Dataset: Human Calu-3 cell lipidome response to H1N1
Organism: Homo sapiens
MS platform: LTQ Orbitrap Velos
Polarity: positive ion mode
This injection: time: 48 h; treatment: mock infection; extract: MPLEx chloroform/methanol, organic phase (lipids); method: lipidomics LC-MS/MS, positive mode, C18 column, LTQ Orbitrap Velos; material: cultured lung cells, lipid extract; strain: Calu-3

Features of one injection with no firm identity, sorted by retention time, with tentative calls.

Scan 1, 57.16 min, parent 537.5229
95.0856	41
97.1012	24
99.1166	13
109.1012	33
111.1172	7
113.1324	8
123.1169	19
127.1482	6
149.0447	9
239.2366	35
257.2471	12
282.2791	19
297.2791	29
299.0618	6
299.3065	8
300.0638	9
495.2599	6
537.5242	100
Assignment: Fragments with one fitting formula: 127.1482 C9H19+, 123.1169 C9H15+, 113.1324 C8H17+, 111.1172 C8H15+, 109.1012 C8H13+, 99.1166 C7H15+, 97.1012 C7H13+, 95.0856 C7H11+. Tentative formulas, best first: C35H69O3+ (score 0.44, explains 69%).

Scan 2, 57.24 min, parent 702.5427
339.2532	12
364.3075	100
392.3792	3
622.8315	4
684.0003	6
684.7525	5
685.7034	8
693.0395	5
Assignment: Tentative composition C39H77NO7P+.

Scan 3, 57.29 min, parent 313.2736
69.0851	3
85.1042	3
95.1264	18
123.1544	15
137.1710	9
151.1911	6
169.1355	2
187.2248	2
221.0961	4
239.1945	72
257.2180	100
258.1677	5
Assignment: Composition C19H37O3+; not identified further. This scan alone may not settle the call.

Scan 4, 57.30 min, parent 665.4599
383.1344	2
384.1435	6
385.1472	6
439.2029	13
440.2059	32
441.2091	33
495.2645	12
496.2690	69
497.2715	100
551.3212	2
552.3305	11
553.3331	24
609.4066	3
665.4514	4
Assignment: Tentative composition C42H64O4P+. The selected precursor is its M+2 isotope peak.

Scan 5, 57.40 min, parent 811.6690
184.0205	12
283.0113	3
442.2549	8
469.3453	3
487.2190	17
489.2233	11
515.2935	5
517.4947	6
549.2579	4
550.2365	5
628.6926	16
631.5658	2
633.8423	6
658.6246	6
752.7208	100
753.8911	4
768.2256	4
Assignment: Tentative composition C47H92N2O6P+. This scan alone may not settle the call. Much of the strong signal is not assigned to this ion.

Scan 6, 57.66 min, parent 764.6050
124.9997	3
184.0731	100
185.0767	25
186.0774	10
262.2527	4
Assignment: Tentative composition C42H85NO8P+. The selected precursor is its M+2 isotope peak.

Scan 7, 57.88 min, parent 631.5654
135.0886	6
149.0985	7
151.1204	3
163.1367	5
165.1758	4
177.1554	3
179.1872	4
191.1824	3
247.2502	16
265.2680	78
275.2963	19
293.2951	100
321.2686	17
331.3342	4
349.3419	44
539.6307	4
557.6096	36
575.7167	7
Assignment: Composition C41H75O4+; not identified further. This scan alone may not settle the call.

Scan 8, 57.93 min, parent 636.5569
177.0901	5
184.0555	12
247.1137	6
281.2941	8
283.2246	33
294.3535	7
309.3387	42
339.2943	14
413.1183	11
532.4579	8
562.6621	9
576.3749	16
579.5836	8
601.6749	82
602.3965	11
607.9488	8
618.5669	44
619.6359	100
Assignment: Tentative composition C39H74NO5+.

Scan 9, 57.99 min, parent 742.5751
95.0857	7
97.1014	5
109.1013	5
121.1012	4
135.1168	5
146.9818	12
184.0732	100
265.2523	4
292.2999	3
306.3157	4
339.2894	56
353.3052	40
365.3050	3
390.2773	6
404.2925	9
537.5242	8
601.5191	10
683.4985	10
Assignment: Tentative composition C42H81NO7P+.
Peaks:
683.4985 C39H72O7P+ (loss of C3H9N)
601.5191 C39H69O4+ (loss of C3H12NO3P)
537.5242 C35H69O3+
404.2925 C21H43NO4P+
353.3052 C22H41O3+
339.2894 C21H39O3+
306.3157 C21H40N+
184.0732 C5H15NO4P+
135.1168 C10H15+
121.1012 C9H13+
109.1013 C8H13+
97.1014 C7H13+
95.0857 C7H11+

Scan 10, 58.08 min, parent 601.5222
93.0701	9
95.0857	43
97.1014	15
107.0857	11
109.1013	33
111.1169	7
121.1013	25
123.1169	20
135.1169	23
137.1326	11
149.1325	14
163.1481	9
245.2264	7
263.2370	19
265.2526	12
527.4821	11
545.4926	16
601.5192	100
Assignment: Ion C39H69O4+, likely [M+H-H2O]+ of C39H70O5; structure open.
Peaks:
601.5192 C39H69O4+ (precursor)
545.4926 C36H65O3+ (loss of C3H4O)
527.4821 C36H63O2+ (loss of C3H6O2)
265.2526 C18H33O+
263.2370 C18H31O+
245.2264 C18H29+
163.1481 C12H19+
149.1325 C11H17+
137.1326 C10H17+
135.1169 C10H15+
123.1169 C9H15+
121.1013 C9H13+
111.1169 C8H15+
109.1013 C8H13+
107.0857 C8H11+
97.1014 C7H13+
95.0857 C7H11+
93.0701 C7H9+

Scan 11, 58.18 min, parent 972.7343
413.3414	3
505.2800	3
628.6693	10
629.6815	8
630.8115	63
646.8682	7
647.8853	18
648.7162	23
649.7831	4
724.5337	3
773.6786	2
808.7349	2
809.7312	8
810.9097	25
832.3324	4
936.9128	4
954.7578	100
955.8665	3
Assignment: Tentative composition C54H102NO13+. This scan alone may not settle the call. Much of the strong signal is not assigned to this ion.

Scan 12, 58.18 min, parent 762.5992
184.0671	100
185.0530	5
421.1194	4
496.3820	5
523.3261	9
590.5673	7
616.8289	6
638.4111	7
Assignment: Tentative composition C42H85NO8P+. Much of the strong signal is not assigned to this ion.

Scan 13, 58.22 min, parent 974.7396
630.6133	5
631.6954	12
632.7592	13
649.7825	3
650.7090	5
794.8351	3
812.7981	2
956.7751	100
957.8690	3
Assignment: Composition C54H102NO13+; not identified further. The selected precursor is its M+2 isotope peak.

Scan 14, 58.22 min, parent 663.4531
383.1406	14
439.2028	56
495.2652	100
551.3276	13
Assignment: [M+H]+ of C42H63O4P; probably Tris(2,4-di-tert-butylphenyl)phosphate, CC(C)(C)c1ccc(OP(=O)(Oc2ccc(C(C)(C)C)cc2C(C)(C)C)Oc2ccc(C(C)(C)C)cc2C(C)(C)C)c(C(C)(C)C)c1 or a near isomer. Likely class: Organic phosphoric acids and derivatives.
Candidates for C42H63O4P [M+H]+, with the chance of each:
0.43 Tris(2,4-di-tert-butylphenyl)phosphate, CC(C)(C)c1ccc(OP(=O)(Oc2ccc(C(C)(C)C)cc2C(C)(C)C)Oc2ccc(C(C)(C)C)cc2C(C)(C)C)c(C(C)(C)C)c1
0.03 tris(3,5-ditert-butylphenyl) phosphate, CC(C)(C)c1cc(OP(=O)(Oc2cc(C(C)(C)C)cc(C(C)(C)C)c2)Oc2cc(C(C)(C)C)cc(C(C)(C)C)c2)cc(C(C)(C)C)c1
0.54 something else
Peaks:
551.3276 C34H48O4P+ (loss of C8H16)
495.2652 C30H40O4P+ (loss of C12H24)
439.2028 C26H32O4P+
383.1406 C22H24O4P+

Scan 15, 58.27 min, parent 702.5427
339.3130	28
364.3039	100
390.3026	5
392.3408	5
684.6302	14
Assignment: Tentative composition C39H77NO7P+. This scan alone may not settle the call.

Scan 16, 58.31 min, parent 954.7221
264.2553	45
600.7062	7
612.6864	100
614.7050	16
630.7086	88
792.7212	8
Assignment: Composition C54H100NO12+; not identified further. This scan alone may not settle the call.

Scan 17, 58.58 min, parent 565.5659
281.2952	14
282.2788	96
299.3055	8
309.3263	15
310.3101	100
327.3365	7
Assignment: Tentatively N-[2-(hexadecanoylamino)ethyl]octadecanamide, CCCCCCCCCCCCCCCCCC(=O)NCCNC(=O)CCCCCCCCCCCCCCC or a related isomer (C36H72N2O2, [M+H]+).
Candidates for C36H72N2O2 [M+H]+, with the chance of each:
0.44 N-[2-(hexadecanoylamino)ethyl]octadecanamide, CCCCCCCCCCCCCCCCCC(=O)NCCNC(=O)CCCCCCCCCCCCCCC
0.56 something else
Peaks:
327.3365 C20H43N2O+
310.3101 C20H40NO+
309.3263 C20H41N2+
299.3055 C18H39N2O+
282.2788 C18H36NO+
281.2952 C18H37N2+

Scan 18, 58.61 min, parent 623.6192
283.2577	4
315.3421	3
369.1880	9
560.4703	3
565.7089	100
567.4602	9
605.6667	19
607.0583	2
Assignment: Likely inorganic or metal-containing ion. This scan alone may not settle the call.

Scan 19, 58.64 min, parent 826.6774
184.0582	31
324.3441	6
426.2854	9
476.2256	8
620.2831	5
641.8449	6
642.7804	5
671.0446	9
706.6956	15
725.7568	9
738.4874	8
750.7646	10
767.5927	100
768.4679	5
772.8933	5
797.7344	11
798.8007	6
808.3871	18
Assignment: Tentative composition C48H92NO9+. Another ion of the same compound would help confirm this.

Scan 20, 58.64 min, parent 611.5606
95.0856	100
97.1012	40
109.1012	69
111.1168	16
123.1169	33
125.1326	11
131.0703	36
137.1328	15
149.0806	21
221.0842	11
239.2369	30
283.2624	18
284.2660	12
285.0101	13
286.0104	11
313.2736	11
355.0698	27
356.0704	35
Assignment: Tentative composition C38H75O5+.
Peaks:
313.2736 C19H37O3+
283.2624 C18H35O2+
239.2369 C16H31O+
149.0806 C6H13O4+
137.1328 C10H17+
131.0703 C6H11O3+
125.1326 C9H17+
123.1169 C9H15+
111.1168 C8H15+
109.1012 C8H13+
97.1012 C7H13+
95.0856 C7H11+

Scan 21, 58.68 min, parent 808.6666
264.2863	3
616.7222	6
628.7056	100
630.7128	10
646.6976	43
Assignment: Composition C48H90NO8+; not identified further. This scan alone may not settle the call. Much of the strong signal is not assigned to this ion.

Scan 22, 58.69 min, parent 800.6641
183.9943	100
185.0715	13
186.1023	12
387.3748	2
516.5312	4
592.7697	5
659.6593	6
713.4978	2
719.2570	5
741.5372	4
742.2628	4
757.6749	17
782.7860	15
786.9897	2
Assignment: Tentatively the lipid SM 40:3;O2 (C45H87N2O6P, [M+NH4]+). This scan alone may not settle the call.
Peaks:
186.1023 C11H12N3+
185.0715 C11H9N2O+

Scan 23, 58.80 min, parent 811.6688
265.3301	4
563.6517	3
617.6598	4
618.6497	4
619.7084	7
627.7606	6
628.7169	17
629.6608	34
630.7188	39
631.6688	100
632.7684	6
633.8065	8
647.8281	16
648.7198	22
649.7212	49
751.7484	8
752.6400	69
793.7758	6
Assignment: Tentative composition C47H92N2O6P+.

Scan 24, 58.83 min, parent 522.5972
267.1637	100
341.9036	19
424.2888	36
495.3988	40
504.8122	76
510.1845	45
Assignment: Tentative composition C36H76N+.

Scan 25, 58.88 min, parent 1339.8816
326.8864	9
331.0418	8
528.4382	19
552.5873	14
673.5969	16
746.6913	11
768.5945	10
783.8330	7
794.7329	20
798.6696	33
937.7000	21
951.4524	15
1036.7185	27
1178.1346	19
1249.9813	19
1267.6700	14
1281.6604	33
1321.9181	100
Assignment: Tentative composition C68H127N2O23+. Another ion of the same compound would help confirm this. Much of the strong signal is not assigned to this ion.
